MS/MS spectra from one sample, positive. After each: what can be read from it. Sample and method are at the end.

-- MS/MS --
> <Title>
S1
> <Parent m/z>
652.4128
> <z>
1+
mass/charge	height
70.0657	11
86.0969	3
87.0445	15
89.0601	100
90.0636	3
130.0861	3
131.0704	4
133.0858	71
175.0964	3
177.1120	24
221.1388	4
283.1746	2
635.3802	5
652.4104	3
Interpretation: Ion formula probably C28H62NO15+. Class: Organooxygen compounds. Elutes at 6.5 min.
Annotated peaks: m/z 87.0445 C4H7O2+ | m/z 89.0601 C4H9O2+ | m/z 133.0858 C6H13O3+ | m/z 177.1120 C8H17O4+ | m/z 221.1388 C10H21O5+ | m/z 652.4104 precursor

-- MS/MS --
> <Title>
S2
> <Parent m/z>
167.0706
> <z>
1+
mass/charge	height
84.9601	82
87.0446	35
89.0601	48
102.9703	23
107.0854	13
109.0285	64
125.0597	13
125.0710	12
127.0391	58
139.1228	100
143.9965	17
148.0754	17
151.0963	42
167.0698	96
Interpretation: C9H11O3+; most likely C9H10O3 as [M+H]+. No structure assigned. Elutes at 6.5 min.

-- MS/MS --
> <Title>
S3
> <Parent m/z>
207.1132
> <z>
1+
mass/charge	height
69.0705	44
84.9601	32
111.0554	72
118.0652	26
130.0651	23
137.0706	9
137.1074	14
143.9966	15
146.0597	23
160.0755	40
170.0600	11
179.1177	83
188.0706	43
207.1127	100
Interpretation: C11H15N2O2+; most likely C11H14N2O2 as [M+H]+. No structure assigned. Elutes at 6.5 min.
Annotated peaks: m/z 69.0705 C5H9+ (C6H6N2O2 lost) | m/z 111.0554 C5H7N2O+ (C6H8O lost) | m/z 118.0652 C8H8N+ (C3H7NO2 lost) | m/z 130.0651 C9H8N+ (C2H7NO2 lost) | m/z 137.0706 C7H9N2O+ (C4H6O lost) | m/z 137.1074 C8H13N2+ (C3H2O2 lost) | m/z 146.0597 C9H8NO+ (C2H7NO lost) | m/z 160.0755 C10H10NO+ (CH5NO lost) | m/z 179.1177 C10H15N2O+ (CO lost) | m/z 207.1127 precursor

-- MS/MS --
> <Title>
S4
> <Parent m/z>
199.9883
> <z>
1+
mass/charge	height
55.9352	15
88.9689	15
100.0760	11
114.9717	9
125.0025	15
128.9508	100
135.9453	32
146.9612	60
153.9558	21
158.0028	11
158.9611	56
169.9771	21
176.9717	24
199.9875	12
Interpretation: Likely inorganic or metal-containing ion. Elutes at 6.5 min.

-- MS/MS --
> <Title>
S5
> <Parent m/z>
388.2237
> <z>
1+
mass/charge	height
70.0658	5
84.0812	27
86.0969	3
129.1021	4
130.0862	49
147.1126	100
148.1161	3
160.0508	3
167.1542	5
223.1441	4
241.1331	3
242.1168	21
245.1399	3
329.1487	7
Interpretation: Candidate ion formulas, none certain: C21H30N3O4+ 0.66. Top candidate: [M+H]+ of C21H29N3O4. Under C21H30N3O4+: assigned ions: 329.1487 C18H21N2O4+, 242.1168 C15H16NO2+, 167.1542 C10H19N2+, 147.1126 C6H15N2O2+, 130.0862 C6H12NO2+, 129.1021 C6H13N2O+, 84.0812 C5H10N+, 70.0658 C4H8N+. Elutes at 6.5 min.

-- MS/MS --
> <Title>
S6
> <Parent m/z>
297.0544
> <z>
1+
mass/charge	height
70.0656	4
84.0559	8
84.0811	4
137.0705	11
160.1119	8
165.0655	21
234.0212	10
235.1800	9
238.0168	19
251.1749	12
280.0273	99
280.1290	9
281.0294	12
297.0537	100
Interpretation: Mass differences fit NH3 to 280.0273. Candidate ion formulas, none certain: C12H13N2O5S+ 0.87. Top candidate: [M+H]+ of C12H12N2O5S. Under C12H13N2O5S+: assigned ions: 280.0273 C12H10NO5S+, 238.0168 C10H8NO4S+, 234.0212 C11H8NO3S+, 165.0655 C8H9N2O2+, 137.0705 C7H9N2O+, 70.0656 C4H8N+. Elutes at 6.5 min.

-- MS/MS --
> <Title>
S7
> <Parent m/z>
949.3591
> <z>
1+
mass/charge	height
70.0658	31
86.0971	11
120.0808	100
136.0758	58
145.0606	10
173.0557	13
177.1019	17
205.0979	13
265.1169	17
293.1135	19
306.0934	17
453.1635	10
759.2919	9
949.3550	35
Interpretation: Fragments with one fitting formula: 173.0557 C6H9N2O4+, 145.0606 C5H9N2O3+, 136.0758 C8H10NO+, 120.0808 C8H10N+, 86.0971 C5H12N+, 70.0658 C4H8N+. Elutes at 6.5 min.

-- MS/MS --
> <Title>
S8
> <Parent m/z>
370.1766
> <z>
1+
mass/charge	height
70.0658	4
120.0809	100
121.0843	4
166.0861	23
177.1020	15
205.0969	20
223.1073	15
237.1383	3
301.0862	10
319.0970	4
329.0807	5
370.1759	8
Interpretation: Likely Phe-Gly-Phe, NC(Cc1ccccc1)C(=O)NCC(=O)NC(Cc1ccccc1)C(=O)O or a close isomer (C20H23N3O4, [M+H]+). Elutes at 6.5 min.
Annotated peaks: m/z 120.0809 C8H10N+ | m/z 166.0861 C9H12NO2+ | m/z 177.1020 C10H13N2O+ (C10H11NO3 lost) | m/z 205.0969 C11H13N2O2+ (C9H11NO2 lost) | m/z 223.1073 C11H15N2O3+ (C9H9NO lost) | m/z 370.1759 precursor
Ranked candidates for C20H23N3O4 [M+H]+: 76% Phe-Gly-Phe, NC(Cc1ccccc1)C(=O)NCC(=O)NC(Cc1ccccc1)C(=O)O | 24% not listed

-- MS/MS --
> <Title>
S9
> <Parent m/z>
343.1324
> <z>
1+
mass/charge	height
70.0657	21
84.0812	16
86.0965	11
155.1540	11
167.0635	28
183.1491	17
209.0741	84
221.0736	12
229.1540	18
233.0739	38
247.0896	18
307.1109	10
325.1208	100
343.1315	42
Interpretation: Ion formula probably C15H23N2O5S+. Elutes at 6.6 min.
Annotated peaks: m/z 70.0657 C4H8N+ | m/z 84.0812 C5H10N+ | m/z 86.0965 C5H12N+ | m/z 155.1540 C9H19N2+ (C6H4O5S lost) | m/z 167.0635 C8H11N2S+ (C7H12O5 lost) | m/z 183.1491 C10H19N2O+ (C5H4O4S lost) | m/z 209.0741 C10H13N2OS+ (C5H10O4 lost) | m/z 221.0736 C11H13N2OS+ (C4H10O4 lost) | m/z 229.1540 C11H21N2O3+ (C4H2O2S lost) | m/z 233.0739 C12H13N2OS+ (C3H10O4 lost) | m/z 247.0896 C13H15N2OS+ (C2H8O4 lost) | m/z 307.1109 C15H19N2O3S+ (2 H2O lost) | m/z 325.1208 C15H21N2O4S+ (H2O lost) | m/z 343.1315 precursor

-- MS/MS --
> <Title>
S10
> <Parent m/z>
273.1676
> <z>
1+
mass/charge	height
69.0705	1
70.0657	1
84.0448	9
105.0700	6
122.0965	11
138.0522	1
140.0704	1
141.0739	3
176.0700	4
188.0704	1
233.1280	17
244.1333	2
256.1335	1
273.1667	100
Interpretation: Fragments with one fitting formula: 122.0965 C8H12N+, 105.0700 C8H9+, 84.0448 C4H6NO+, 70.0657 C4H8N+, 69.0705 C5H9+. Elutes at 6.6 min.

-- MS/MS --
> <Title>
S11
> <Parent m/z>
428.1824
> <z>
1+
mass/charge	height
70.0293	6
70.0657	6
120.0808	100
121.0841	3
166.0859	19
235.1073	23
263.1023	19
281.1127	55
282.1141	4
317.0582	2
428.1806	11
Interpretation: [M+H]+ of C22H25N3O6; a weak lead is Phe-Asp-Phe, NC(Cc1ccccc1)C(=O)NC(CC(=O)O)C(=O)NC(Cc1ccccc1)C(=O)O or something close to it. Elutes at 6.6 min.
Annotated peaks: m/z 70.0293 C3H4NO+ | m/z 70.0657 C4H8N+ | m/z 120.0808 C8H10N+ | m/z 166.0859 C9H12NO2+ | m/z 235.1073 C12H15N2O3+ (C10H11NO3 lost) | m/z 263.1023 C13H15N2O4+ (C9H11NO2 lost) | m/z 281.1127 C13H17N2O5+ (C9H9NO lost) | m/z 428.1806 precursor
Ranked candidates for C22H25N3O6 [M+H]+: 65% Phe-Asp-Phe, NC(Cc1ccccc1)C(=O)NC(CC(=O)O)C(=O)NC(Cc1ccccc1)C(=O)O | 35% not listed

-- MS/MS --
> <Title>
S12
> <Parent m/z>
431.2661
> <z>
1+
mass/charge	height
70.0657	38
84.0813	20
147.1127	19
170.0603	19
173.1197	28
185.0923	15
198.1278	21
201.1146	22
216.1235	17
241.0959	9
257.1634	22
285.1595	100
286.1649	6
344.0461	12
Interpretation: Fragments with one fitting formula: 147.1127 C6H15N2O2+, 84.0813 C5H10N+, 70.0657 C4H8N+. Elutes at 6.6 min.

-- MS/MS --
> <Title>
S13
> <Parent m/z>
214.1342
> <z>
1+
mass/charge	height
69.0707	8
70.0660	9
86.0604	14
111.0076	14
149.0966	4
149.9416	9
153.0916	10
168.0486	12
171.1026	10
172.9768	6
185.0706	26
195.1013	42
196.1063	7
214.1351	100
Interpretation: Fragments with one fitting formula: 149.0966 C10H13O+, 70.0660 C4H8N+, 69.0707 C5H9+. Elutes at 6.6 min.

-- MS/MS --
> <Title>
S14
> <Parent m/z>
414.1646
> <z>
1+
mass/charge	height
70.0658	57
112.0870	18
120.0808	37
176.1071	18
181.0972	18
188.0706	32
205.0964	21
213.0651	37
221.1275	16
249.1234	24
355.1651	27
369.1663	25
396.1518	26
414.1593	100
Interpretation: Fragments with one fitting formula: 120.0808 C8H10N+, 70.0658 C4H8N+. Candidate ion formulas, none certain: C21H24N3O6+ 0.27. Elutes at 6.6 min.

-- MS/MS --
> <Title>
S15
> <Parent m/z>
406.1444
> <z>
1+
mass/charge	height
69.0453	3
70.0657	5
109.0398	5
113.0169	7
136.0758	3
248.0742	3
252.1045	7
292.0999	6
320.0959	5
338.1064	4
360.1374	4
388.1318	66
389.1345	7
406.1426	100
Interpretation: Fragments with one fitting formula: 109.0398 C5H5N2O+, 70.0657 C4H8N+. Candidate ion formulas, none certain: C19H24N3O5S+ 0.36. Elutes at 6.6 min.

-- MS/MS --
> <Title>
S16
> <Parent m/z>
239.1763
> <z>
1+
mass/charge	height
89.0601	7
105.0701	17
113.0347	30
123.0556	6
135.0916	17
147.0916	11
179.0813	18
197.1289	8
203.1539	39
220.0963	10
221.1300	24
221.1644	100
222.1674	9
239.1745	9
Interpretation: Ion formula probably C13H23N2O2+. Elutes at 6.6 min.
Annotated peaks: m/z 105.0701 C8H9+ (C5H14N2O2 lost) | m/z 113.0347 C4H5N2O2+ (C9H18 lost) | m/z 123.0556 C6H7N2O+ (C7H16O lost) | m/z 135.0916 C8H11N2+ (C5H12O2 lost) | m/z 197.1289 C10H17N2O2+ (C3H6 lost) | m/z 203.1539 C13H19N2+ (2 H2O lost) | m/z 221.1644 C13H21N2O+ (H2O lost) | m/z 239.1745 precursor

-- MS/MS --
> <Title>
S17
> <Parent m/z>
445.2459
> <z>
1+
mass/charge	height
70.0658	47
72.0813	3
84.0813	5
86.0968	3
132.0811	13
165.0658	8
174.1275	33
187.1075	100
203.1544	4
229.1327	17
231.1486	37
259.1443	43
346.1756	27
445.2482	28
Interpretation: Fragments with one fitting formula: 174.1275 C12H16N+, 132.0811 C9H10N+, 70.0658 C4H8N+. Elutes at 6.6 min.

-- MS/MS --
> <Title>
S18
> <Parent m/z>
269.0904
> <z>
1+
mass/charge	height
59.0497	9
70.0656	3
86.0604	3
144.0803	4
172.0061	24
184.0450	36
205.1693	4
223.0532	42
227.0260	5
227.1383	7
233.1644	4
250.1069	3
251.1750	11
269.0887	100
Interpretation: Ion formula C13H14N2NaO3+; adduct and structure open. Another ion of the same compound would help confirm this. Elutes at 6.6 min.

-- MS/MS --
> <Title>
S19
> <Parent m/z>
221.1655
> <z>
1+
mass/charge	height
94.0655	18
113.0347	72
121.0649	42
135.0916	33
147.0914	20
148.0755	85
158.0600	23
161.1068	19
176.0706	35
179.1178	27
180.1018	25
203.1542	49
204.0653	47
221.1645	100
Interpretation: Ion formula probably C13H21N2O+. This scan alone may not settle the call. Elutes at 6.6 min.
Annotated peaks: m/z 94.0655 C6H8N+ (C7H13NO lost) | m/z 121.0649 C8H9O+ (C5H12N2 lost) | m/z 135.0916 C8H11N2+ (C5H10O lost) | m/z 147.0914 C9H11N2+ (C4H10O lost) | m/z 148.0755 C9H10NO+ (C4H11N lost) | m/z 161.1068 C10H13N2+ (C3H8O lost) | m/z 179.1178 C10H15N2O+ (C3H6 lost) | m/z 203.1542 C13H19N2+ (H2O lost) | m/z 221.1645 precursor

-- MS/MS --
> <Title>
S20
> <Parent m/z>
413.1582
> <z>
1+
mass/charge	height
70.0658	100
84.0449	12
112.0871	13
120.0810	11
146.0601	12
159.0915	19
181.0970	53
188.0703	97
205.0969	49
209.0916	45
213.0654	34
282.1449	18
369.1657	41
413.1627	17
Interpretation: Fragments with one fitting formula: 159.0915 C10H11N2+, 120.0810 C8H10N+, 84.0449 C4H6NO+, 70.0658 C4H8N+. Elutes at 6.6 min.

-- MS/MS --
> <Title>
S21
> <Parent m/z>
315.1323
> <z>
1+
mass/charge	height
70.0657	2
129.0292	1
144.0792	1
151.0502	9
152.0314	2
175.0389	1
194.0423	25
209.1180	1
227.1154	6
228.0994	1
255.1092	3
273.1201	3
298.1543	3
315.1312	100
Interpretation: [M+Na]+ of C15H20N2O4; best candidate, uncertain: 2-acetamido-5-oxo-5-(2-phenylethylamino)pentanoic acid, CC(=O)NC(CCC(=O)NCCc1ccccc1)C(=O)O. Class: Carboxylic acids and derivatives. Elutes at 6.6 min.
Annotated peaks: m/z 70.0657 C4H8N+ | m/z 129.0292 C4H5N2O3+ (C11H15NaO lost) | m/z 151.0502 C7H7N2O2+ (C8H13NaO2 lost) | m/z 152.0314 C5H7NNaO3+ (C10H13NO lost) | m/z 175.0389 C10H7O3+ (C5H13N2NaO lost) | m/z 194.0423 C7H9NNaO4+ (C8H11N lost) | m/z 209.1180 C12H17O3+ (C3H3N2NaO lost) | m/z 227.1154 C12H16N2NaO+ (C3H4O3 lost) | m/z 228.0994 C12H15NNaO2+ (C3H5NO2 lost) | m/z 255.1092 C13H16N2NaO2+ (C2H4O2 lost) | m/z 273.1201 C13H18N2NaO3+ (C2H2O lost) | m/z 315.1312 precursor
Ranked candidates for C15H20N2O4 [M+Na]+: 64% 2-acetamido-5-oxo-5-(2-phenylethylamino)pentanoic acid, CC(=O)NC(CCC(=O)NCCc1ccccc1)C(=O)O | 36% not listed

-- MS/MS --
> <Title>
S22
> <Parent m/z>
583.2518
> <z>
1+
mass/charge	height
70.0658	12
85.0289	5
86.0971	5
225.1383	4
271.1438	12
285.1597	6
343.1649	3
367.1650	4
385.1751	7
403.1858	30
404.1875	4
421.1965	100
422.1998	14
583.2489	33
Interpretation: Mass differences fit C6H10O5 to 421.1965. Fragments with one fitting formula: 86.0971 C5H12N+, 85.0289 C4H5O2+, 70.0658 C4H8N+. Candidate ion formulas, none certain: C27H39N2O12+ 0.10. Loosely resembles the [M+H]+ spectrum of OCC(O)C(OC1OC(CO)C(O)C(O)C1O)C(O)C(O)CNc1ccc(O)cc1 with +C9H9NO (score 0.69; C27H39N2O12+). Elutes at 6.6 min.

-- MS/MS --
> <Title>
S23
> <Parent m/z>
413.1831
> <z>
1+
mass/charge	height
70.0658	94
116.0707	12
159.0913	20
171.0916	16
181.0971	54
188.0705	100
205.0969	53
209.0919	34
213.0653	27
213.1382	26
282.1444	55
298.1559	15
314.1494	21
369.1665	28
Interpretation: Ion formula probably C21H25N4O5+. Elutes at 6.6 min.
Annotated peaks: m/z 70.0658 C4H8N+ | m/z 116.0707 C5H10NO2+ | m/z 159.0913 C10H11N2+ | m/z 171.0916 C11H11N2+ | m/z 181.0971 C9H13N2O2+ | m/z 188.0705 C11H10NO2+ | m/z 205.0969 C11H13N2O2+ | m/z 209.0919 C10H13N2O3+ | m/z 213.0653 C12H9N2O2+ | m/z 213.1382 C14H17N2+ | m/z 282.1444 C13H20N3O4+ (C8H5NO lost) | m/z 298.1559 C17H20N3O2+ (C4H5NO3 lost) | m/z 314.1494 C17H20N3O3+ (C4H5NO2 lost) | m/z 369.1665 C20H23N3O4+•

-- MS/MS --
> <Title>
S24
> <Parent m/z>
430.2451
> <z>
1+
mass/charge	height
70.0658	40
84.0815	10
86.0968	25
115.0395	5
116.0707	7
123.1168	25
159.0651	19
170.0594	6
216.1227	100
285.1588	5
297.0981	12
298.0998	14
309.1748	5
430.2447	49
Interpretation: Ion formula probably C21H36NO8+. Elutes at 6.7 min.
Annotated peaks: m/z 70.0658 C4H8N+ | m/z 84.0815 C5H10N+ | m/z 86.0968 C5H12N+ | m/z 115.0395 C5H7O3+ | m/z 116.0707 C5H10NO2+ | m/z 123.1168 C9H15+ | m/z 159.0651 C7H11O4+ | m/z 170.0594 C11H8NO+ | m/z 216.1227 C10H18NO4+ | m/z 430.2447 precursor
Ranked candidates for C21H35NO8 [M+H]+: 14% CC1(C)CC(OC(=O)CCCC(=O)O)CC(C)(C)N1CCOC(=O)CCCC(=O)O (in silico) | 86% not listed

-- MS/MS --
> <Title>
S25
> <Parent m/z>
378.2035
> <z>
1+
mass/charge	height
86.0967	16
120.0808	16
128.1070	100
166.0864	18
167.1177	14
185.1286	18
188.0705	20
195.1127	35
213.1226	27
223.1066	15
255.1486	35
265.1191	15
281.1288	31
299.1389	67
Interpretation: C19H28N3O5+; most likely C19H27N3O5 as [M+H]+. No structure assigned. Elutes at 6.7 min.
Annotated peaks: m/z 86.0967 C5H12N+ | m/z 120.0808 C8H10N+ | m/z 128.1070 C7H14NO+ | m/z 166.0864 C9H12NO2+ | m/z 167.1177 C9H15N2O+ | m/z 185.1286 C9H17N2O2+ (C10H11NO3 lost) | m/z 188.0705 C11H10NO2+ (C8H18N2O3 lost) | m/z 195.1127 C10H15N2O2+ (C9H13NO3 lost) | m/z 213.1226 C10H17N2O3+ (C9H11NO2 lost) | m/z 223.1066 C11H15N2O3+ (C8H13NO2 lost) | m/z 255.1486 C16H19N2O+ (C3H9NO4 lost) | m/z 265.1191 C13H17N2O4+ (C6H11NO lost) | m/z 281.1288 C17H17N2O2+ (C2H11NO3 lost) | m/z 299.1389 C17H19N2O3+ (C2H9NO2 lost)

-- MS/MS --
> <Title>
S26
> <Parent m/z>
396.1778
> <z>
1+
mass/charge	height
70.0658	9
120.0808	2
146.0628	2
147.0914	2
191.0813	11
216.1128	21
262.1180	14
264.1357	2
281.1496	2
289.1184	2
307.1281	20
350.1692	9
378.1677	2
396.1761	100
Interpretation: Ion formula probably C18H26N3O7+. Elutes at 6.7 min.
Annotated peaks: m/z 70.0658 C4H8N+ | m/z 120.0808 C8H10N+ | m/z 147.0914 C9H11N2+ | m/z 191.0813 C10H11N2O2+ | m/z 216.1128 C12H14N3O+ (C6H12O6 lost) | m/z 262.1180 C13H16N3O3+ (C5H10O4 lost) | m/z 281.1496 C14H21N2O4+ (C4H5NO3 lost) | m/z 289.1184 C15H17N2O4+ (C3H9NO3 lost) | m/z 307.1281 C15H19N2O5+ (C3H7NO2 lost) | m/z 350.1692 C17H24N3O5+ (CH2O2 lost) | m/z 378.1677 C18H24N3O6+ (H2O lost) | m/z 396.1761 precursor
Ranked candidates for C18H25N3O7 [M+H]+: 14% CC(C(=O)O)N1CCOCCN(C(C)C(=O)O)Cc2cc(C(=O)O)cc(n2)C1 | 86% not listed

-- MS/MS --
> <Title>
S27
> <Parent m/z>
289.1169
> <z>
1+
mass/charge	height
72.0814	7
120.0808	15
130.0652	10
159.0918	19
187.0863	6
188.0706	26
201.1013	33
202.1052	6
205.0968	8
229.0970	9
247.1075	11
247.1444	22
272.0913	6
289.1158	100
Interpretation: C13H18N2NaO4+; most likely C13H18N2O4 as [M+Na]+. No structure assigned. Class: Carboxylic acids and derivatives. Another ion of the same compound would help confirm this. Elutes at 6.7 min.
Annotated peaks: m/z 72.0814 C4H10N+ | m/z 120.0808 C8H10N+ (C5H8NNaO4 lost) | m/z 130.0652 C9H8N+ (C4H10NNaO4 lost) | m/z 159.0918 C10H11N2+ (C3H7NaO4 lost) | m/z 187.0863 C11H11N2O+ (C2H7NaO3 lost) | m/z 188.0706 C11H10NO2+ (C2H8NNaO2 lost) | m/z 201.1013 C12H13N2O+ (CH5NaO3 lost) | m/z 205.0968 C11H13N2O2+ (C2H5NaO2 lost) | m/z 229.0970 C13H13N2O2+ (H5NaO2 lost) | m/z 247.1075 C13H15N2O3+ (H3NaO lost) | m/z 289.1158 precursor

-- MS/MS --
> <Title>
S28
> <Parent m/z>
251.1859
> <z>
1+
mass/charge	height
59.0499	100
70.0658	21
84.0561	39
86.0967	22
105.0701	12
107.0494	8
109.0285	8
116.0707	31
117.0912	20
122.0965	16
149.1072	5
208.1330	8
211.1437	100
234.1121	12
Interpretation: Fragments with one fitting formula: 122.0965 C8H12N+, 117.0912 C6H13O2+, 86.0967 C5H12N+, 70.0658 C4H8N+, 59.0499 C3H7O+. Elutes at 6.7 min.

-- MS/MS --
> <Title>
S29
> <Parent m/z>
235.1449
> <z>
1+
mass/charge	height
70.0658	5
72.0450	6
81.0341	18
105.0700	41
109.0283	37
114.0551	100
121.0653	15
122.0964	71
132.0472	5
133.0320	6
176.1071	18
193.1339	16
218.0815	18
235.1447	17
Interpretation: Mass differences fit C2H2O to 193.1339. Fragments with one fitting formula: 122.0964 C8H12N+, 121.0653 C8H9O+, 114.0551 C5H8NO2+, 105.0700 C8H9+, 81.0341 C5H5O+, 72.0450 C3H6NO+, 70.0658 C4H8N+. Candidate ion formulas, none certain: C13H19N2O2+ 0.46. Elutes at 6.7 min.

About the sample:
Organisms in the study include: Maribacter ulvicola strain DSM 15366, Algoriphagus sp. PR1, Zobellia uliginosa, Labrenzia sp. 011
Extract: SPE with methanol steps (20, 50, 100%)
Medium: marine broth
Study: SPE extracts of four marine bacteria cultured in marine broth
Keywords: Marine bacteria
Repository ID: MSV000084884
